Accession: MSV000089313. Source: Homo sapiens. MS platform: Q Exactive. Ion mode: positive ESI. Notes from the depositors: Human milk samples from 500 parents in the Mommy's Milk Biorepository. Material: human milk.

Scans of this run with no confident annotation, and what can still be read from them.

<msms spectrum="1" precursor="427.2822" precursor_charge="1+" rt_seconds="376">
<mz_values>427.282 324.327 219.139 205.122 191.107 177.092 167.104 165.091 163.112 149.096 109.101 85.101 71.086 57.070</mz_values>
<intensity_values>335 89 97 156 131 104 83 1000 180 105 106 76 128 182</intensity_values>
<ann>"C25H40NaO4+ precursor" "" "C14H19O2+" "C13H17O2+" "C12H15O2+" "C11H13O2+" "C8H16NaO2+" "C10H13O2+" "C11H15O+" "C10H13O+" "C8H13+" "C6H13+" "C5H11+" "C4H9+"</ann>
</msms>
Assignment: C25H40NaO4+; most likely C25H40O4 as [M+Na]+. No structure assigned. This ion alone may not settle the call. (p = 0.77)

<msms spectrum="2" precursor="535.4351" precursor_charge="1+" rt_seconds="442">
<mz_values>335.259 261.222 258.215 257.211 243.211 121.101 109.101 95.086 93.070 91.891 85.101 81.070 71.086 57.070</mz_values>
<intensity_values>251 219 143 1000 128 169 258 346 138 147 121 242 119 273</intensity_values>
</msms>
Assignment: Fragments with one fitting formula: 121.101 C9H13+, 109.101 C8H13+, 95.086 C7H11+, 93.070 C7H9+, 85.101 C6H13+, 81.070 C6H9+, 71.086 C5H11+, 57.070 C4H9+. Tentative formulas, best first: C33H59O5+ 0.45.

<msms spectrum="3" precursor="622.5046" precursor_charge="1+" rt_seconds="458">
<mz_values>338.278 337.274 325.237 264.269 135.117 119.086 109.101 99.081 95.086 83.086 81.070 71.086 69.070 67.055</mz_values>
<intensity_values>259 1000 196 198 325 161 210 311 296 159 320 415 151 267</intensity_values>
<ann>"" "C21H37O3+" "C19H33O4+" "C18H34N+" "C10H15+" "C9H11+" "C8H13+" "C6H11O+" "C7H11+" "C6H11+" "C6H9+" "C5H11+" "C5H9+" "C5H7+"</ann>
</msms>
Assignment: Tentative composition C37H68NO6+. (p = 0.71).
Structure candidates for C37H64O6 [M+NH4]+, most likely first: 0.14 Chamuvarinin, CCCCCCC1CCCC(C2CCC(C3CCC(C(O)CCCCCCCCCCCCC4=CC(C)OC4=O)O3)O2)O1 | 0.86 something else

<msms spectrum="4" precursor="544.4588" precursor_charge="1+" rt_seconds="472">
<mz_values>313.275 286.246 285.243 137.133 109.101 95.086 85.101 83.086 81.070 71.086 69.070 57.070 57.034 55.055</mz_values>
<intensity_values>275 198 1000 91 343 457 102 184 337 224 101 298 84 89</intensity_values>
<ann>"C19H37O3+" "" "C17H33O3+" "C10H17+" "C8H13+" "C7H11+" "C6H13+" "C6H11+" "C6H9+" "C5H11+" "C5H9+" "C4H9+" "C3H5O+" "C4H7+"</ann>
</msms>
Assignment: Tentative composition C31H62NO6+.

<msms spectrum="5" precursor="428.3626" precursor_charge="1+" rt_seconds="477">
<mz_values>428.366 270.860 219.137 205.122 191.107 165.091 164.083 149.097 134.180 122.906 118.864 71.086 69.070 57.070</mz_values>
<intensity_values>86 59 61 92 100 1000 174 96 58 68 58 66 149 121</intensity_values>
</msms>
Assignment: Tentative composition C29H47O2+. What was isolated is the M+1 isotope of that ion. (p = 0.59)
